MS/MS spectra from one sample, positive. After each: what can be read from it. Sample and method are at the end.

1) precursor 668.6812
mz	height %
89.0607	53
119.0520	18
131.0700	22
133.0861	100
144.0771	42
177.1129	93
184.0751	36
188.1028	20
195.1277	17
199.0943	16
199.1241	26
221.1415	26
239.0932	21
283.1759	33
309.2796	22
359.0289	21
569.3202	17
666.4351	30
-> By mass alone: 89.0607 C4H9O2+. Often a marker: 89.0607 (polyethylene glycol unit); isomers are possible. It comes off at 7.9 min.

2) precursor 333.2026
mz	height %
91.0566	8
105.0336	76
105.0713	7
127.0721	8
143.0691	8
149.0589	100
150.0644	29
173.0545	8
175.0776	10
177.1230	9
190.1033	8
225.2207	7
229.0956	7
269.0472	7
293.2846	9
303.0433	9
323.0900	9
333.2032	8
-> No annotation. It comes off at 5.4 min.

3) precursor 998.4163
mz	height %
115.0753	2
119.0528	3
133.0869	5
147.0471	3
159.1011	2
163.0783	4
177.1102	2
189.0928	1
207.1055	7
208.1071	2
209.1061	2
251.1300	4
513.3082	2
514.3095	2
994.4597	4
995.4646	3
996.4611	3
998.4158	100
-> No confident match or formula. It comes off at 7.8 min.

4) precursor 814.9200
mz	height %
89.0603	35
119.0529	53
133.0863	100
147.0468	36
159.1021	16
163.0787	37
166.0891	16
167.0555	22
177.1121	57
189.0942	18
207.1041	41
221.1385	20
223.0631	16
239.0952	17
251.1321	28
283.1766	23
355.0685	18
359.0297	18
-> By mass alone: 159.1021 C8H15O3+, 89.0603 C4H9O2+. Often a marker: 89.0603 (polyethylene glycol unit); isomers are possible. It comes off at 8.1 min.

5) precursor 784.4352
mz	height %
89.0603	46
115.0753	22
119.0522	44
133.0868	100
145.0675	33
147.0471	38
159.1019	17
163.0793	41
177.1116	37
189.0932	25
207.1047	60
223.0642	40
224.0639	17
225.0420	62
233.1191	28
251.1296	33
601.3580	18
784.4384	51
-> By mass alone: 159.1019 C8H15O3+, 89.0603 C4H9O2+. Often a marker: 89.0603 (polyethylene glycol unit); isomers are possible. It comes off at 5.3 min.

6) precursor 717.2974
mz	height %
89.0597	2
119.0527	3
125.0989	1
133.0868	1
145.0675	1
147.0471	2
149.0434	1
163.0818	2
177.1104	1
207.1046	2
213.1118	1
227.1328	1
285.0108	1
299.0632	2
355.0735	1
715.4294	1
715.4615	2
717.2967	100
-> By mass alone: 89.0597 C4H9O2+. Often a marker: 89.0597 (polyethylene glycol unit); isomers are possible. It comes off at 6.7 min.

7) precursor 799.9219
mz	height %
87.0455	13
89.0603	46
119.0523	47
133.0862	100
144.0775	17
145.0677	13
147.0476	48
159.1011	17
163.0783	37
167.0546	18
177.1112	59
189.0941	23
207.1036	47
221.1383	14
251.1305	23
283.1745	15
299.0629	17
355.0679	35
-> By mass alone: 89.0603 C4H9O2+. Often a marker: 89.0603 (polyethylene glycol unit); isomers are possible. It comes off at 7.5 min.

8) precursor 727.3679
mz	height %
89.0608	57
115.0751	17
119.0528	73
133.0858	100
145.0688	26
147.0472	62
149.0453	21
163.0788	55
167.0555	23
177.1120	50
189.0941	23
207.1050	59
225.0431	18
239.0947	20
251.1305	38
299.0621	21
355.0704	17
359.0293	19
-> By mass alone: 89.0608 C4H9O2+. Often a marker: 89.0608 (polyethylene glycol unit); isomers are possible. It comes off at 8.1 min.

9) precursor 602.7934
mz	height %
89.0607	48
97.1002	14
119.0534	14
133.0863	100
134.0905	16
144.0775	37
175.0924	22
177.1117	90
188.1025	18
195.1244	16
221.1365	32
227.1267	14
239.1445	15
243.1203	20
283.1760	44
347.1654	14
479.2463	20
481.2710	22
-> By mass alone: 97.1002 C7H13+, 89.0607 C4H9O2+. Often a marker: 89.0607 (polyethylene glycol unit); isomers are possible. It comes off at 7.2 min.

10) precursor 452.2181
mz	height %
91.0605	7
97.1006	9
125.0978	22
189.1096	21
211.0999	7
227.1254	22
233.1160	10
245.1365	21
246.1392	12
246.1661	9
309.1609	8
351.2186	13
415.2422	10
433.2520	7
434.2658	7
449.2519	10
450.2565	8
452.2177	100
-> By mass alone: 97.1006 C7H13+. It comes off at 4.4 min.

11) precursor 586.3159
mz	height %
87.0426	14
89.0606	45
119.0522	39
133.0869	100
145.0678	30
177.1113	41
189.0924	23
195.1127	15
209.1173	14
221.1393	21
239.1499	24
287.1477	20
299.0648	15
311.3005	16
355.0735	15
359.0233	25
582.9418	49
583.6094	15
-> By mass alone: 89.0606 C4H9O2+. Often a marker: 89.0606 (polyethylene glycol unit); isomers are possible. It comes off at 8.0 min.

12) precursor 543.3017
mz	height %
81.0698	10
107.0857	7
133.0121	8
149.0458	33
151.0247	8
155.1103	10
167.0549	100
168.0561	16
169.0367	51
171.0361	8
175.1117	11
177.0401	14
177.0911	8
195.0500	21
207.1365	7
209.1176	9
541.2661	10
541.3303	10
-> By mass alone: 107.0857 C8H11+, 81.0698 C6H9+. It comes off at 4.5 min.

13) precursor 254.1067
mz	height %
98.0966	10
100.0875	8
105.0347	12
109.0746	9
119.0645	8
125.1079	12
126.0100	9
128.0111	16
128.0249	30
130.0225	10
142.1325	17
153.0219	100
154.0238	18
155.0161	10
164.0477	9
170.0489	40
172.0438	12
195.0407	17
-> By mass alone: 125.1079 C7H13N2+, 98.0966 C6H12N+. It comes off at 4.0 min.

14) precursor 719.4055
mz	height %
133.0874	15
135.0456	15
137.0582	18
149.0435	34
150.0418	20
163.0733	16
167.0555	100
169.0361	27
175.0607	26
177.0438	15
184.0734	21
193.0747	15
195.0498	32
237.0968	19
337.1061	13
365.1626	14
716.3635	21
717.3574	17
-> Unassigned. It comes off at 4.6 min.

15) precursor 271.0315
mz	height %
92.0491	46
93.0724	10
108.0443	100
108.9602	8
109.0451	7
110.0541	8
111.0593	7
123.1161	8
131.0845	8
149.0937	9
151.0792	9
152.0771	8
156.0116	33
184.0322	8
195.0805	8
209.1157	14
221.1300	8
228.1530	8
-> Tentatively sulfamethizole, Cc1nnc(NS(=O)(=O)c2ccc(N)cc2)s1 (C9H10N4O2S2, [M+H]+). Likely class: Benzene and substituted derivatives. (p = 0.58). It comes off at 2.2 min.
Assigned peaks: 92.0491: C6H6N+ | 108.0443: C6H6NO+ | 156.0116: C6H6NO2S+
Possible structures for C9H10N4O2S2 [M+H]+ (probability): sulfamethizole, Cc1nnc(NS(=O)(=O)c2ccc(N)cc2)s1 0.58 | none of these 0.42

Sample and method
Source: Homo sapiens
MS platform: maXis
Side: Left
Material: hand skin swab
Extract: methanol 100%
Clinical group: transplant recipients, chronic illness
Method: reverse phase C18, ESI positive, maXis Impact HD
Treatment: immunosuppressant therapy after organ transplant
Time: clinic visit
Dataset: ImmunosuppressantStudy Skin mzXML PUBLIC
